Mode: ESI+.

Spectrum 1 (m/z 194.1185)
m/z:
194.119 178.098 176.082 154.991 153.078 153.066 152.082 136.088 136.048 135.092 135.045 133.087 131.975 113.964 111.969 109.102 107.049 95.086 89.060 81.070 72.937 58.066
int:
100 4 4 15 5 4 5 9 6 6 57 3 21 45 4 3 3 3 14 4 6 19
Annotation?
Best ion formula, uncertain: C11H16NO2+. tR 5.6 min.

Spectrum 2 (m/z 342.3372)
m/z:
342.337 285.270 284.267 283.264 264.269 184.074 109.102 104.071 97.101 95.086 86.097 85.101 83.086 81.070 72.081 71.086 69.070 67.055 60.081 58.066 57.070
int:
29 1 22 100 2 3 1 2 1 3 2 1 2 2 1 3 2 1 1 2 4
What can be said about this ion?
[M]+ of C21H44NO2; a weak lead is hexadecanoylcholine, CCCCCCCCCCCCCCCC(=O)OCC[N+](C)(C)C or something close to it. Likely class: Organonitrogen compounds. Confidence 0.51. tR 5.6 min.
Ranked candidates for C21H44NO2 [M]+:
  0.39 hexadecanoylcholine, CCCCCCCCCCCCCCCC(=O)OCC[N+](C)(C)C
  0.61 not listed
Annotated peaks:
  342.337 = C21H44NO2+ (precursor)
  283.264 = C18H35O2+ (loss of C3H9N)

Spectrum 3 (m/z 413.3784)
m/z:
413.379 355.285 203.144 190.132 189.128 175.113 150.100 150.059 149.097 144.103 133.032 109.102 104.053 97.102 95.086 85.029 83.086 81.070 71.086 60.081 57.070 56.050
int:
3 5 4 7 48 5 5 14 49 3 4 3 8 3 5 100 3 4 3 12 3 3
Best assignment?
Best ion formula, uncertain: C29H49O+. Some main peaks are unassigned, so the spectrum may be mixed. tR 5.6 min.

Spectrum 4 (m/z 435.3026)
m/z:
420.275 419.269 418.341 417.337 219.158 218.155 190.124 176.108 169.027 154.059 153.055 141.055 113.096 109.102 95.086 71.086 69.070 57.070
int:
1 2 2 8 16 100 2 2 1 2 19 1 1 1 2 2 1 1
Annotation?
Best ion formula, uncertain: C28H39N2O2+. Confidence 0.73. tR 5.7 min.
Annotated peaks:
  218.155 = C14H20NO+

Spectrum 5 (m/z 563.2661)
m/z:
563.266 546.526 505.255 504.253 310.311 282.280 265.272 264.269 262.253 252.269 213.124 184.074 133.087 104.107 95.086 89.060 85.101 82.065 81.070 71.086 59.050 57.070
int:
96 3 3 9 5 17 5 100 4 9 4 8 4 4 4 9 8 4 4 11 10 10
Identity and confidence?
Low-mass fragments fit 89.060 C4H9O2+, 85.101 C6H13+, 71.086 C5H11+, 59.050 C3H7O+, 57.070 C4H9+. Formula candidates: C21H43N2O15+ 0.29. tR 5.7 min.

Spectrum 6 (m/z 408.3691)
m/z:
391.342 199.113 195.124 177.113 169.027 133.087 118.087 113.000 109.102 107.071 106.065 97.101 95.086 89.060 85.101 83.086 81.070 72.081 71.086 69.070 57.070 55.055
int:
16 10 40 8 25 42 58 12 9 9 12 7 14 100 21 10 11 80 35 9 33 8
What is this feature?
Best ion formula, uncertain: C22H50NO5+. Confidence 0.76. tR 5.7 min.
Annotated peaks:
  391.342 = C22H47O5+ (loss of NH3)
  195.124 = C8H19O5+
  109.102 = C8H13+
  107.071 = C4H11O3+
  97.101 = C7H13+
  95.086 = C7H11+
  85.101 = C6H13+
  83.086 = C6H11+
  81.070 = C6H9+
  71.086 = C5H11+
  69.070 = C5H9+
  57.070 = C4H9+
  55.055 = C4H7+

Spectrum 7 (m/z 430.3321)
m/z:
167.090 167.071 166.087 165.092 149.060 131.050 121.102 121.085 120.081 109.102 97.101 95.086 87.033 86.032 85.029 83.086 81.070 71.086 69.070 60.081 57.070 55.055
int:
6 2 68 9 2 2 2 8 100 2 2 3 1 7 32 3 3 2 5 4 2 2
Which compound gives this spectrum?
Tentatively the lipid FA 18:1 amide of phenylalanine (C27H43NO3, [M+H]+). Confidence 0.51. tR 5.7 min.
Annotated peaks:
  166.087 = C9H12NO2+
  165.092 = C10H13O2+
  120.081 = C8H10N+
  85.029 = C4H5O2+
  69.070 = C5H9+

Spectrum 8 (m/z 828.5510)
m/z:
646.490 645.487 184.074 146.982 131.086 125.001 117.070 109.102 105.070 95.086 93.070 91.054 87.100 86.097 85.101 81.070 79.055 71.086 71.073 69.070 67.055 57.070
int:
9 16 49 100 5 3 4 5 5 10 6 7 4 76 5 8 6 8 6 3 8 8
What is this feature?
Ion C46H80NNaO8P+, likely [M+Na]+ of C46H80NO8P; structure open. Likely class: Glycerophospholipids. Confidence 0.84. tR 5.7 min.
Annotated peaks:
  146.982 = C2H5NaO4P+
  131.086 = C10H11+
  109.102 = C8H13+
  105.070 = C8H9+
  95.086 = C7H11+
  93.070 = C7H9+
  91.054 = C7H7+
  86.097 = C5H12N+
  85.101 = C6H13+
  81.070 = C6H9+
  79.055 = C6H7+
  71.086 = C5H11+
  67.055 = C5H7+
  57.070 = C4H9+

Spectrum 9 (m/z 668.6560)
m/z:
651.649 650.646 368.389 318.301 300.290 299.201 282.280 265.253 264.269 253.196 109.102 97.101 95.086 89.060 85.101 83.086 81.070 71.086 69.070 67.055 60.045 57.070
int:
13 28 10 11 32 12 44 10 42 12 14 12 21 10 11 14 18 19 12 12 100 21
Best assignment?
Likely the lipid Cer 42:0;O3 (C42H85NO4, [M+H]+). Confidence 0.72. tR 5.8 min.
Annotated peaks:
  650.646 = C42H84NO3+ (loss of H2O)
  368.389 = C24H50NO+
  318.301 = C18H40NO3+
  300.290 = C18H38NO2+
  282.280 = C18H36NO+
  265.253 = C18H33O+
  264.269 = C18H34N+
  109.102 = C8H13+
  97.101 = C7H13+
  95.086 = C7H11+
  85.101 = C6H13+
  83.086 = C6H11+
  81.070 = C6H9+
  71.086 = C5H11+
  69.070 = C5H9+
  67.055 = C5H7+
  60.045 = C2H6NO+
  57.070 = C4H9+

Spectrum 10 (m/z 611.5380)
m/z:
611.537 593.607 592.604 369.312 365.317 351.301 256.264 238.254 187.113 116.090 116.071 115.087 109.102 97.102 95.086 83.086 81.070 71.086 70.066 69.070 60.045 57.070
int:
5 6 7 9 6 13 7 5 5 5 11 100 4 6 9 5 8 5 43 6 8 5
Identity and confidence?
[M+H]+ of C36H70N2O5; a weak lead is 5-amino-2-(9-tridecanoyloxyoctadecanoylamino)pentanoic acid, CCCCCCCCCCCCC(=O)OC(CCCCCCCCC)CCCCCCCC(=O)NC(CCCN)C(=O)O or something close to it. Likely class: Carboxylic acids and derivatives. Confidence 0.52. tR 5.8 min.
Annotated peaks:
  611.537 = C36H71N2O5+ (precursor)
  369.312 = C21H41N2O3+
  365.317 = C22H41N2O2+
  351.301 = C21H39N2O2+
  256.264 = C16H34NO+
  238.254 = C16H32N+
  187.113 = C13H15O+
  116.071 = C5H10NO2+
  115.087 = C5H11N2O+
  109.102 = C8H13+
  97.102 = C7H13+
  95.086 = C7H11+
  83.086 = C6H11+
  81.070 = C6H9+
  71.086 = C5H11+
  70.066 = C4H8N+
  69.070 = C5H9+
  60.045 = C2H6NO+
  57.070 = C4H9+

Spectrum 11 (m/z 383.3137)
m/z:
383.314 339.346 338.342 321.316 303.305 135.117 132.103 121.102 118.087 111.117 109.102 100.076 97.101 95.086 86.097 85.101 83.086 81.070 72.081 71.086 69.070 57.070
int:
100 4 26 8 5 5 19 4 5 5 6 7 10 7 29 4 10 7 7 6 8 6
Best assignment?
Low-mass fragments fit 135.117 C10H15+, 132.103 C6H14NO2+, 121.102 C9H13+, 118.087 C5H12NO2+, 111.117 C8H15+, 109.102 C8H13+, 100.076 C5H10NO+, 97.101 C7H13+, 95.086 C7H11+, 86.097 C5H12N+, 85.101 C6H13+, 83.086 C6H11+, 81.070 C6H9+, 72.081 C4H10N+, 71.086 C5H11+, 69.070 C5H9+, 57.070 C4H9+. tR 5.8 min.

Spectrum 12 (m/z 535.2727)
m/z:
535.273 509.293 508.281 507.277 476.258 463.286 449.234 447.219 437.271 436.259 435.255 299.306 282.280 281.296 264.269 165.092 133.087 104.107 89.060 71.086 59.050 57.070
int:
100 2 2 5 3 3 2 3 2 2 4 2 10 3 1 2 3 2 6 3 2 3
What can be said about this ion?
Precursor loses CO to 507.277. Low-mass fragments fit 165.092 C10H13O2+, 133.087 C6H13O3+, 104.107 C5H14NO+, 89.060 C4H9O2+, 71.086 C5H11+, 59.050 C3H7O+, 57.070 C4H9+. tR 5.8 min.

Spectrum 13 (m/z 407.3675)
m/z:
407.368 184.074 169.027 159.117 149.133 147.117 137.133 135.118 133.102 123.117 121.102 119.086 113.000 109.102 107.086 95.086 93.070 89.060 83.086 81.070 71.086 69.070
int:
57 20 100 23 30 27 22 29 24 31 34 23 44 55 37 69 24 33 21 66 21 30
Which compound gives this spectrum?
Composition C30H47+; not identified further. Confidence 0.97. tR 5.8 min.
Annotated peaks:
  407.368 = C30H47+ (precursor)
  159.117 = C12H15+
  149.133 = C11H17+
  147.117 = C11H15+
  137.133 = C10H17+
  135.118 = C10H15+
  133.102 = C10H13+
  123.117 = C9H15+
  121.102 = C9H13+
  119.086 = C9H11+
  109.102 = C8H13+
  107.086 = C8H11+
  95.086 = C7H11+
  93.070 = C7H9+
  83.086 = C6H11+
  81.070 = C6H9+
  71.086 = C5H11+
  69.070 = C5H9+

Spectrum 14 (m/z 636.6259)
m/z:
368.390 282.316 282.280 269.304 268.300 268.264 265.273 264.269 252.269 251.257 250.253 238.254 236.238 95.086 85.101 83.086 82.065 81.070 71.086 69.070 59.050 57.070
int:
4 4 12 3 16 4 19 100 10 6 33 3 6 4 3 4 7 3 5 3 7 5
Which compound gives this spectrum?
Low-mass fragments fit 82.065 C5H8N+, 71.086 C5H11+, 59.050 C3H7O+. tR 5.9 min.

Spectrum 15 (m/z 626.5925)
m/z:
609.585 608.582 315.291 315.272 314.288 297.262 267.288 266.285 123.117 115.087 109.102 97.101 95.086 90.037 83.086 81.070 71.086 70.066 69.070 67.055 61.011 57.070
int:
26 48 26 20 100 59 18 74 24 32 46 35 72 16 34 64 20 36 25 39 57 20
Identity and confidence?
Best ion formula, uncertain: C39H80NO2S+. Confidence 0.59. tR 5.9 min.
Ranked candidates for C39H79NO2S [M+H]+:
  0.12 CCCCCCCCCCCCCCCCCCCC(=O)NC(CSC)C(O)CCCCCCCCCCCCCCC (in silico)
  0.88 not listed
Annotated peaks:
  608.582 = C39H78NOS+ (loss of H2O)
  315.272 = C19H39OS+
  314.288 = C19H40NS+
  297.262 = C19H37S+
  266.285 = C18H36N+
  123.117 = C9H15+
  109.102 = C8H13+
  97.101 = C7H13+
  95.086 = C7H11+
  90.037 = C3H8NS+
  83.086 = C6H11+
  81.070 = C6H9+
  71.086 = C5H11+
  70.066 = C4H8N+
  69.070 = C5H9+
  67.055 = C5H7+
  61.011 = C2H5S+
  57.070 = C4H9+

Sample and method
Source: Mus musculus
Acquired on: Q-Exactive
Study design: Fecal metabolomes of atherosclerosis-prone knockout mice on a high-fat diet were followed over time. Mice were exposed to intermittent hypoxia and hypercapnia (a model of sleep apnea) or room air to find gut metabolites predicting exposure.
Sample metadata: material: feces
Title: assorted dataset
